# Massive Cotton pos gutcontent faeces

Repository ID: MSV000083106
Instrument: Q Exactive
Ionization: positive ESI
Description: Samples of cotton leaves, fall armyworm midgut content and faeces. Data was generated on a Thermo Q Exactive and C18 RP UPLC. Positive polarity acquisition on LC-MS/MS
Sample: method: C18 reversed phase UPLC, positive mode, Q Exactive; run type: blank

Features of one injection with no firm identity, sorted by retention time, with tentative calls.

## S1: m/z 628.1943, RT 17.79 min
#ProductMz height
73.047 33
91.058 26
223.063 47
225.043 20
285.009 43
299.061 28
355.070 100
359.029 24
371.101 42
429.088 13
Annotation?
Reads as siloxane background ion. (p = 0.95)

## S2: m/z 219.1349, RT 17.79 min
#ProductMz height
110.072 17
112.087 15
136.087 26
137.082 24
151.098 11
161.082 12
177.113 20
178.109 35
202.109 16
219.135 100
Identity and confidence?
Tentative composition C10H15N6+. (p = 0.74).
Fragment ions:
  219.135: C10H15N6+ precursor
  202.109: C10H12N5+ (NH3 lost)
  178.109: C8H12N5+ (C2H3N lost)
  161.082: C8H9N4+ (C2H6N2 lost)
  151.098: C7H11N4+ (C3H4N2 lost)
  137.082: C6H9N4+ (C4H6N2 lost)
  136.087: C7H10N3+ (C3H5N3 lost)
  112.087: C5H10N3+ (C5H5N3 lost)
  110.072: C5H8N3+ (C5H7N3 lost)

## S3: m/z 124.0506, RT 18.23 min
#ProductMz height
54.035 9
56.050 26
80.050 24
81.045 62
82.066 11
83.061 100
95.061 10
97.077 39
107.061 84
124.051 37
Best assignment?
Likely formula C5H5N3O ([M+H]+, ion C5H6N3O+).

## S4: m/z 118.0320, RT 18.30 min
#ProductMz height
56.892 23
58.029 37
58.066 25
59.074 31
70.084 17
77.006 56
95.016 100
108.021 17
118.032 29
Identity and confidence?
Small ions: 58.066 C3H8N+, 58.029 C2H4NO+. Formula: undetermined. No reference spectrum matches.

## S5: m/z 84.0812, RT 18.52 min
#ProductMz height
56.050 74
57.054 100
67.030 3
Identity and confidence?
Likely formula C5H9N ([M+H]+, ion C5H10N+).

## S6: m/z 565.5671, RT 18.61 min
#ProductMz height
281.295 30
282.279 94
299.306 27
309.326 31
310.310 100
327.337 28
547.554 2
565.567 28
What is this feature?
Likely N-[2-(hexadecanoylamino)ethyl]octadecanamide, CCCCCCCCCCCCCCCCCC(=O)NCCNC(=O)CCCCCCCCCCCCCCC or a close isomer (C36H72N2O2, [M+H]+). Class: Fatty Acyls. (p = 0.73).
Fragment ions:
  565.567: C36H73N2O2+ precursor
  327.337: C20H43N2O+
  310.310: C20H40NO+
  309.326: C20H41N2+
  299.306: C18H39N2O+
  282.279: C18H36NO+
  281.295: C18H37N2+
Possible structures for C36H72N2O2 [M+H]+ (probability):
  N-[2-(hexadecanoylamino)ethyl]octadecanamide, CCCCCCCCCCCCCCCCCC(=O)NCCNC(=O)CCCCCCCCCCCCCCC: 0.73
  something else: 0.27

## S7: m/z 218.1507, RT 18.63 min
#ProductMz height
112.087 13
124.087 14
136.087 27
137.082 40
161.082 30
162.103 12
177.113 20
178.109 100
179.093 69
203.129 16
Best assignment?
Small ions: 162.103 C9H12N3+, 112.087 C5H10N3+. Formula: undetermined. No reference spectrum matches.

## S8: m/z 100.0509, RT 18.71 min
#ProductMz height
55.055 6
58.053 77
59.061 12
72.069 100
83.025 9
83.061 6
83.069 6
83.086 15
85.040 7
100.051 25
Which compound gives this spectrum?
Tentative composition C3H6N3O+. May be an in-source fragment. Much of the strong signal is not assigned to this ion.

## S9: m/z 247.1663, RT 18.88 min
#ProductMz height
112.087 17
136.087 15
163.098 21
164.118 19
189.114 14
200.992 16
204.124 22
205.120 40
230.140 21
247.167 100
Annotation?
Tentative composition C12H19N6+. (p = 0.59).
Fragment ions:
  247.167: C12H19N6+ precursor
  230.140: C12H16N5+ (NH3 lost)
  205.120: C9H13N6+ (C3H6 lost)
  204.124: C10H14N5+ (C2H5N lost)
  189.114: C10H13N4+ (C2H6N2 lost)
  164.118: C9H14N3+ (C3H5N3 lost)
  163.098: C8H11N4+ (C4H8N2 lost)
  136.087: C7H10N3+ (C5H9N3 lost)
  112.087: C5H10N3+ (C7H9N3 lost)

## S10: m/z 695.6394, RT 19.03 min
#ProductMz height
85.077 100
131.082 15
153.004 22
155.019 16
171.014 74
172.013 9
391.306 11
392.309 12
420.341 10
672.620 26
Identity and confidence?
Small ions: 131.082 C5H11N2O2+, 85.077 C4H9N2+. Formula: undetermined. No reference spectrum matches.

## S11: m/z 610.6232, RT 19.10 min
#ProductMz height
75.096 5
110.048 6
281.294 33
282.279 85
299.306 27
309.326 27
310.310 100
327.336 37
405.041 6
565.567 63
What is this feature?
Precursor loses C2H7N to 565.567. Candidate ion formulas, none certain: C38H80N3O2+ 0.59. The first would be C38H79N3O2 as [M+H]+. Under C38H80N3O2+: fragment formulas: 565.567 C36H73N2O2+, 310.310 C20H40NO+, 309.326 C20H41N2+, 299.306 C18H39N2O+, 282.279 C18H36NO+. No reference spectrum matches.

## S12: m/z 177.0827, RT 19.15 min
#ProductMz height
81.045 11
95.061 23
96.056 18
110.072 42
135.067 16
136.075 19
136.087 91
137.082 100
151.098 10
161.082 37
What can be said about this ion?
Formula: undetermined. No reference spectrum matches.

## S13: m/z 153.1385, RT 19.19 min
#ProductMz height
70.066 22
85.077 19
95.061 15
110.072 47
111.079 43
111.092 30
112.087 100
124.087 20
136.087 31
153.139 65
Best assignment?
Tentative composition C9H17N2+.

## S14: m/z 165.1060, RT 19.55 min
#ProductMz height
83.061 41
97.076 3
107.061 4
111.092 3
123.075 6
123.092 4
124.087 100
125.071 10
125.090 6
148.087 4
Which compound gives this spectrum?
Formula: undetermined. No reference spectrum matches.

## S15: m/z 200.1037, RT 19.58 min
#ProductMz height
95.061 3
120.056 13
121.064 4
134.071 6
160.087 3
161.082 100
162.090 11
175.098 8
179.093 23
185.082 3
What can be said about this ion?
Small ions: 134.071 C7H8N3+. Formula: undetermined. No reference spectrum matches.

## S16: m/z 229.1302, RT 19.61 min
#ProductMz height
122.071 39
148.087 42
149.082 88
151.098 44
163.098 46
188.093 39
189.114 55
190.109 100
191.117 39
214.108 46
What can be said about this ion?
Tentative composition C9H17N4O3+. Another ion of the same compound would help confirm this. (p = 0.75).
Fragment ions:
  163.098: C8H11N4+ (CH6O3 lost)
  151.098: C7H11N4+ (C2H6O3 lost)
  149.082: C7H9N4+ (C2H8O3 lost)
  148.087: C8H10N3+ (CH7NO3 lost)
  122.071: C6H8N3+ (C3H9NO3 lost)

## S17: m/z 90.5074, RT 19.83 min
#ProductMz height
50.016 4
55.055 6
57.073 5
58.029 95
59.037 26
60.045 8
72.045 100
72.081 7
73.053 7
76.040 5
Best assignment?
Formula: undetermined. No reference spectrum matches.

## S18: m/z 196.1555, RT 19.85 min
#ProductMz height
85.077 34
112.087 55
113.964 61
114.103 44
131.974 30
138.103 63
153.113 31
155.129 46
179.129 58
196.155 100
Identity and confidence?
Precursor loses NH3 to 179.129. Small ions: 155.129 C7H15N4+, 153.113 C7H13N4+, 138.103 C7H12N3+, 114.103 C5H12N3+, 112.087 C5H10N3+, 85.077 C4H9N2+. Formula: undetermined. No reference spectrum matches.

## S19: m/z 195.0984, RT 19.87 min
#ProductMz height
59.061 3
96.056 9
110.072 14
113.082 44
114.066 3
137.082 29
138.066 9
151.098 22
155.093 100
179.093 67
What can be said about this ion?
Small ions: 138.066 C6H8N3O+, 113.082 C4H9N4+, 110.072 C5H8N3+, 96.056 C4H6N3+. Formula: undetermined. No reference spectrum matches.

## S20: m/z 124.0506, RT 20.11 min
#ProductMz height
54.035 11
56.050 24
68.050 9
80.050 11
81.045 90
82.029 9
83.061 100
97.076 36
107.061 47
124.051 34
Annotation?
Likely formula C5H5N3O ([M+H]+, ion C5H6N3O+).

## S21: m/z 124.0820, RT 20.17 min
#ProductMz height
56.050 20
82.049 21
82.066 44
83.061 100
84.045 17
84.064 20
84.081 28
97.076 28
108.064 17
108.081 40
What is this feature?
Formula: undetermined. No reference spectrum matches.

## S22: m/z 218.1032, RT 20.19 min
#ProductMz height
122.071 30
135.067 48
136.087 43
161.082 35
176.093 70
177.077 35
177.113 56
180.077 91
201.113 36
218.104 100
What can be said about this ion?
The ion is C10H12N5O+. Another ion of the same compound would help confirm this. (p = 0.91).
Fragment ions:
  218.104: C10H12N5O+ precursor
  177.077: C8H9N4O+ (C2H3N lost)
  176.093: C8H10N5+ (C2H2O lost)
  161.082: C8H9N4+ (C2H3NO lost)
  136.087: C7H10N3+ (C3H2N2O lost)
  135.067: C6H7N4+ (C4H5NO lost)
  122.071: C6H8N3+ (C4H4N2O lost)

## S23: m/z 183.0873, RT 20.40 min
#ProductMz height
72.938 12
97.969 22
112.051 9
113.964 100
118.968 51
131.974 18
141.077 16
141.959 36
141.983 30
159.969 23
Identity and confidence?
Tentative composition C7H11N4O2+. May be an in-source fragment. Much of the strong signal is not assigned to this ion.

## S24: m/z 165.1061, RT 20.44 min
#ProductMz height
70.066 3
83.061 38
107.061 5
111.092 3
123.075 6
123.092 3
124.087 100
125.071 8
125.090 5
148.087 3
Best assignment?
Formula: undetermined. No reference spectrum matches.

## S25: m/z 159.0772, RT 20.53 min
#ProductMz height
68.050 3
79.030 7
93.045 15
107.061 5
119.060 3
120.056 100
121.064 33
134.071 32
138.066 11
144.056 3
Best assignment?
Small ions: 107.061 C6H7N2+, 93.045 C5H5N2+. Formula: undetermined. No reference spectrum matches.

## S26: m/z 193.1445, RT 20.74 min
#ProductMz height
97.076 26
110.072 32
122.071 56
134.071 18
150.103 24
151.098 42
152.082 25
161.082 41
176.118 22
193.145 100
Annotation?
Tentative composition C10H17N4+. The call may need more than this one scan. (p = 0.84).
Fragment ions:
  193.145: C10H17N4+ precursor
  176.118: C10H14N3+ (NH3 lost)
  151.098: C7H11N4+ (C3H6 lost)
  150.103: C8H12N3+ (C2H5N lost)
  134.071: C7H8N3+ (C3H9N lost)
  122.071: C6H8N3+ (C4H9N lost)
  110.072: C5H8N3+ (C5H9N lost)
  97.076: C5H9N2+ (C5H8N2 lost)

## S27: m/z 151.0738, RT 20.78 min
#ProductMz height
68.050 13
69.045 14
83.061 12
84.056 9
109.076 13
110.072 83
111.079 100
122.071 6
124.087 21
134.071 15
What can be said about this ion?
Small ions: 134.071 C7H8N3+, 122.071 C6H8N3+, 110.072 C5H8N3+, 109.076 C6H9N2+, 84.056 C3H6N3+, 83.061 C4H7N2+. Often a marker: 110.072 (histidine immonium); isomers are possible. Formula: undetermined. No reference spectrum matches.

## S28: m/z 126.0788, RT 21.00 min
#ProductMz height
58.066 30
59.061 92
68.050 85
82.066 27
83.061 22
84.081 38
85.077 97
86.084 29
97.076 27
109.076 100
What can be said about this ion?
Small ions: 109.076 C6H9N2+, 97.076 C5H9N2+, 85.077 C4H9N2+, 84.081 C5H10N+, 83.061 C4H7N2+, 82.066 C5H8N+, 68.050 C4H6N+, 59.061 C2H7N2+, 58.066 C3H8N+. Often a marker: 84.081 (lysine or pipecolate immonium); isomers are possible. Formula: undetermined. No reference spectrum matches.

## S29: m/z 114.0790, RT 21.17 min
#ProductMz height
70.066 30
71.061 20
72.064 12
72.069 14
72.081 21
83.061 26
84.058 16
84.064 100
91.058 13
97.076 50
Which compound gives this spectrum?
Precursor loses C2H2O to 72.069. Small ions: 97.076 C5H9N2+, 83.061 C4H7N2+, 72.081 C4H10N+, 71.061 C3H7N2+, 70.066 C4H8N+. Often a marker: 70.066 (proline immonium); isomers are possible. Formula: undetermined. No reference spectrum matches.

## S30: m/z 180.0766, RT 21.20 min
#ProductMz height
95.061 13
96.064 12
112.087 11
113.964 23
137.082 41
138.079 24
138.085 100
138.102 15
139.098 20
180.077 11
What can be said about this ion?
Tentative composition C8H10N3O2+. Much of the strong signal is not assigned to this ion.

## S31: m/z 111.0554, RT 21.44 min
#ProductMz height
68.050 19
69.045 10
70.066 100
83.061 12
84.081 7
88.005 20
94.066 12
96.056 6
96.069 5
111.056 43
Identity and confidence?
Tentative composition C5H7N2O+. Another ion of the same compound would help confirm this.

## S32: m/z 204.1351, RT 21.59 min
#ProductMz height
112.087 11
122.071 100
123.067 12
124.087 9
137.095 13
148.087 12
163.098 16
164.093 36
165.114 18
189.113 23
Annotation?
Small ions: 148.087 C8H10N3+, 112.087 C5H10N3+. Formula: undetermined. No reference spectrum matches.

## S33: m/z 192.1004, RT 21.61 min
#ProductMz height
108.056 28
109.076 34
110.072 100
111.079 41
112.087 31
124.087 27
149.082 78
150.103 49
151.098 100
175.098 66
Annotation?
Small ions: 150.103 C8H12N3+, 124.087 C6H10N3+, 112.087 C5H10N3+. Formula: undetermined. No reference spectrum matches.

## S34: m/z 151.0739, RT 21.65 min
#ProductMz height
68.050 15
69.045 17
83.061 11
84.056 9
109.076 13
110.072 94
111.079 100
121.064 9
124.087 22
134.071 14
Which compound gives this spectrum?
Small ions: 134.071 C7H8N3+, 110.072 C5H8N3+, 109.076 C6H9N2+, 83.061 C4H7N2+. Often a marker: 110.072 (histidine immonium); isomers are possible. Formula: undetermined. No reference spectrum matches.
